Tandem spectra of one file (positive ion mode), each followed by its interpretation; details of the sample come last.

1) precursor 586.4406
149.1563/7
152.0079/7
192.0065/7
219.1778/7
237.1270/9 = C17H17O+
271.9714/7
293.2719/7
328.3417/7
342.2137/16 = C20H28N3O2+
362.1941/13
363.1932/8
364.2069/7
364.2601/7 = C25H34NO+
418.2516/54
418.2942/11
419.2498/14
474.3134/100 = C30H40N3O2+
475.3166/47
476.3220/15
491.3032/7
528.5133/8
530.3809/67
531.3792/15
534.4893/7
583.5161/8
584.5687/7
584.6137/13
586.4407/15 = precursor
Call: Ion formula probably C38H56N3O2+. This scan alone may not settle the call. Observed at 708 s.

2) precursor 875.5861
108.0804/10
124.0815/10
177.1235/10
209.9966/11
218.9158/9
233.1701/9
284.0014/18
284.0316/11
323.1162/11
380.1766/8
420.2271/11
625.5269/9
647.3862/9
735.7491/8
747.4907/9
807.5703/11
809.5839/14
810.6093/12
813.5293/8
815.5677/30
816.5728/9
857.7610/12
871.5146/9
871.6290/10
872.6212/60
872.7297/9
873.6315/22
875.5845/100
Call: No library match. Formula: undetermined. Mass differences fit C2H4O2 to 815.5677. Small ions: 108.0804 C7H10N+. Observed at 722 s.

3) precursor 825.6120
101.0658/37
145.0587/20
184.0733/21
242.1602/12
257.1752/14
284.1641/13 = C18H22NO2+
286.1210/14
295.1119/32
302.1692/12 = C11H29NO6P+
307.9826/12
332.1476/26
334.1644/100 = C18H24NO5+
337.1211/16
352.1765/79
353.1734/28
374.1602/31
376.1653/18
377.2055/13
392.1702/20
448.2326/36
464.2961/25
540.4307/13
573.4740/14
630.6050/14
656.3965/13
688.6185/17
768.5250/22
825.6091/16 = precursor
Call: A weak lead: PC O-38:6;O, C46H82NO8P, [M+NH4]+. Observed at 667 s.

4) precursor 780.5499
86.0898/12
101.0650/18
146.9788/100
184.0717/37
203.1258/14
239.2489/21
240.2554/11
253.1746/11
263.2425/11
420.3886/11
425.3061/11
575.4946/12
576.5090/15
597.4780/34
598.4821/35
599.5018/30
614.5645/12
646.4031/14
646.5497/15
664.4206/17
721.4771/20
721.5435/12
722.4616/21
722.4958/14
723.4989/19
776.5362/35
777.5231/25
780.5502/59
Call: Ion formula probably C42H80NNaO8P+. Observed at 678 s.

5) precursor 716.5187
148.1130/14
151.0768/11
162.0467/11
164.0092/14 = C4H7NO4P+
173.1551/12
175.0962/14 = C8H15O4+
176.0656/19
221.0518/11
239.2019/11
242.0697/12
247.2435/12
264.8436/11
265.2476/12
282.2768/12 = C18H36NO+
311.2700/11 = C23H35+
318.2209/10
319.2679/12
324.1489/12
363.0971/12
427.2827/14 = C20H44O7P+
549.4617/11
575.4985/100 = C37H67O4+
576.5040/19
576.5743/11 = C38H74NO2+
577.5191/18 = C37H69O4+
645.5317/10
646.5473/15
713.6598/10
Call: Ion formula probably C39H75NO8P+. Likely class: Glycerophospholipids. Observed at 739 s.

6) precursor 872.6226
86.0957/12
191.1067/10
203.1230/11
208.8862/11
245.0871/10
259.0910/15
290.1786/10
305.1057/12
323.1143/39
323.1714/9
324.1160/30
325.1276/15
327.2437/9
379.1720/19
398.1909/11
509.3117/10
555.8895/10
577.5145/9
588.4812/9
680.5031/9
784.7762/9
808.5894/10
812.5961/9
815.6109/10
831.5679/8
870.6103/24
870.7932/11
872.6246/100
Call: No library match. Formula: undetermined. Mass differences fit C2H4O2 to 812.5961. Small ions: 86.0957 C5H12N+. Often a marker: 86.0957 (leucine or isoleucine immonium); isomers are possible. Observed at 723 s.

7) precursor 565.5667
70.9325/10
158.9776/12
175.1498/10
215.1406/12
216.0571/10
226.9466/10
239.2002/11 = C15H27O2+
266.1310/10
281.2991/24
282.2772/100 = C18H36NO+
283.2838/34
296.2847/11
299.3074/26
300.2878/12 = C18H38NO2+
309.3283/19
310.3119/89 = C20H40NO+
311.3143/36
312.3107/10
327.3366/20 = C20H43N2O+
328.3313/14
412.3218/10
425.3990/12
434.3238/11
493.4456/10
499.5092/11
521.4296/10
547.3030/14
563.5353/12
Call: Ion formula probably C36H73N2O2+. Observed at 644 s.
Ranked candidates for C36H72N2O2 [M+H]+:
N-[2-(hexadecanoylamino)ethyl]octadecanamide, CCCCCCCCCCCCCCCCCC(=O)NCCNC(=O)CCCCCCCCCCCCCCC: 0.29
N-[4-(hexadecanoylamino)butyl]hexadecanamide, CCCCCCCCCCCCCCCC(=O)NCCCCNC(=O)CCCCCCCCCCCCCCC: 0.05
other: 0.66

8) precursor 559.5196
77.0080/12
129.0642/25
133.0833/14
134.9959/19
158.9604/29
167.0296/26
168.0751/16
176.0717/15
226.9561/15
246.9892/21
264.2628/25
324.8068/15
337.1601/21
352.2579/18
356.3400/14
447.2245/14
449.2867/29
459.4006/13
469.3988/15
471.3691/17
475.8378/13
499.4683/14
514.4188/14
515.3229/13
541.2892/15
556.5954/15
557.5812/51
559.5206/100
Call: Ion formula probably C34H68N2NaO2+. This ion alone may not settle the call. Much of the strong signal is not assigned to this ion. Observed at 695 s.

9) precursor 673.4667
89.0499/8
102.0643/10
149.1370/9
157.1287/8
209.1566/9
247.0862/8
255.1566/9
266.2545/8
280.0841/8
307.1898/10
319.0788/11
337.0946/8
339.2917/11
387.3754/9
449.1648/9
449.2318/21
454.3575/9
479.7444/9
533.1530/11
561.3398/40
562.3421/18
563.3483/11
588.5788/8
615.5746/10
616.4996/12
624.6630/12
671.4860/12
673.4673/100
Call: Ion formula probably C40H65O8+. Observed at 654 s.

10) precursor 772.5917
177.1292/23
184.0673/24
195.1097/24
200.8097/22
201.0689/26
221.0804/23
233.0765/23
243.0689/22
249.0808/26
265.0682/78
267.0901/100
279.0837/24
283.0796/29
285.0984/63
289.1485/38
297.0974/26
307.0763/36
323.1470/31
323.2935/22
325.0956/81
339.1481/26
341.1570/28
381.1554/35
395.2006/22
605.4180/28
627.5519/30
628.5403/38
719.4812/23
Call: Ion formula probably C43H83NO8P+. This scan alone may not settle the call. Observed at 727 s.

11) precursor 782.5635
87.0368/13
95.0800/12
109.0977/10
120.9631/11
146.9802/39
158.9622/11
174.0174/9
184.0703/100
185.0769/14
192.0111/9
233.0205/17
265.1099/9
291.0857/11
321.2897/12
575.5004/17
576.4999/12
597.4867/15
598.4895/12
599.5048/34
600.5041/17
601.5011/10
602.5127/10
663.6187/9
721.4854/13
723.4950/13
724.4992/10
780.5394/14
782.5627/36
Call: Ion formula probably C44H81NO8P+. This scan alone may not settle the call. Observed at 714 s.

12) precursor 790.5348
104.1066/8 = C5H14NO+
135.0973/10
164.0052/16
176.1510/10
184.0723/100
189.1083/9
191.1586/9
212.0293/11 = C5H11NO6P+
226.1748/12
232.1147/10
275.2029/9
288.1467/9
359.1103/9
374.3287/9
486.2920/11 = C25H45NO6P+
518.4791/11
531.2119/9
649.5180/23 = C43H69O4+
651.5455/9
666.4655/10
670.5361/9 = C42H72NO5+
675.4816/8
684.4802/10
697.8534/9
747.4920/19 = C43H72O8P+ loss of C2H5N
787.5842/15
788.6086/17
790.5367/11 = precursor
Call: Ion formula probably C45H77NO8P+. Observed at 713 s.

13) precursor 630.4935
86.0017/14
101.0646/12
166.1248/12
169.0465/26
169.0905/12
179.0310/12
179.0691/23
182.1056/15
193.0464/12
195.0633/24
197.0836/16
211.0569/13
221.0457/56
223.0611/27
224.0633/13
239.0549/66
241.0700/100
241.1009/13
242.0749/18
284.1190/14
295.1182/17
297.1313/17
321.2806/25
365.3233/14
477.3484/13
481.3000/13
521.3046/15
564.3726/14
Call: Ion formula probably C35H68NO8+. Observed at 654 s.

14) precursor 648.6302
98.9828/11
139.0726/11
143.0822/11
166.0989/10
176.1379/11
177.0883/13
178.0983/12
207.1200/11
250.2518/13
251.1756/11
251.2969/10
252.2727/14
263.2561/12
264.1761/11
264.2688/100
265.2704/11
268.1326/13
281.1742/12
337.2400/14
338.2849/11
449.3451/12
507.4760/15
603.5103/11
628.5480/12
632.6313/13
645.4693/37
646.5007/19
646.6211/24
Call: Ion formula probably C42H82NO3+. Observed at 650 s.

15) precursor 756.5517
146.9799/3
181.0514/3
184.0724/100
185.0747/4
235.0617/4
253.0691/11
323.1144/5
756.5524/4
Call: Ion C42H79NO8P+, likely [M+H]+ of C42H78NO8P; structure open. Likely class: Glycerophospholipids. Observed at 650 s.

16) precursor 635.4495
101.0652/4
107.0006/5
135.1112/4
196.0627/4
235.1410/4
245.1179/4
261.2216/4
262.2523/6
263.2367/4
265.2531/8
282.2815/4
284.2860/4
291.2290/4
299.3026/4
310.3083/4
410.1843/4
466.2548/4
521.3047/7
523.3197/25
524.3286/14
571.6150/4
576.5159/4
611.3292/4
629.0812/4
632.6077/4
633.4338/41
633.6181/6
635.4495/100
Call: Ion formula probably C35H64NaO8+. This ion alone may not settle the call. Observed at 652 s.

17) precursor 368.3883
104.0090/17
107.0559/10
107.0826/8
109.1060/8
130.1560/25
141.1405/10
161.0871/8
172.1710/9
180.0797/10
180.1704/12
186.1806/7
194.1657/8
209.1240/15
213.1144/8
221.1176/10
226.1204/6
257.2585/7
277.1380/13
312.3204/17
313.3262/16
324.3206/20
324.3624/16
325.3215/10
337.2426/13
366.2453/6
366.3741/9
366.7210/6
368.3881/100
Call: Ion formula probably C24H50NO+. This scan alone may not settle the call. Much of the strong signal is not assigned to this ion. Observed at 664 s.

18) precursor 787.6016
82.0725/8
86.0899/8
117.0705/7 = C9H9+
124.8951/8
141.1595/8
146.9770/19
164.0073/6
170.0311/10
184.0725/100
185.0738/11
279.0875/6
316.8409/7
373.1943/6
468.3383/7
596.4926/7
599.5139/6 = C36H72O4P+
601.5358/7
647.4906/7
647.5365/8
649.5276/8
650.5357/10
693.5005/7
743.5320/7 = C40H76N2O8P+ loss of C3H8
747.5106/6
784.5724/7
785.5393/7
785.5789/7
787.5999/19 = precursor
Call: Ion formula probably C43H84N2O8P+. This scan alone may not settle the call. Observed at 718 s.

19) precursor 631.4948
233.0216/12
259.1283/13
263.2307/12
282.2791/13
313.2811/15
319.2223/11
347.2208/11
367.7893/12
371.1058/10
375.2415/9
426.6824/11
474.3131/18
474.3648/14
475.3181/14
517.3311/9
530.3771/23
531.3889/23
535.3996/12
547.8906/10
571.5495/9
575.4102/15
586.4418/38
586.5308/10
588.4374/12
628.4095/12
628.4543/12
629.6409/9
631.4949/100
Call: Ion formula probably C39H67O6+. This scan alone may not settle the call. Much of the strong signal is not assigned to this ion. Observed at 708 s.

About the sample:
Source given for the study: Homo sapiens
Acquired on: maXis
Preparation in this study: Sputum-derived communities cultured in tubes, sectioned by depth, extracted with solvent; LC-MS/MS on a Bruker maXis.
Material: sputum culture section
Treatment: untreated
Project: 3D WinCF Tubes
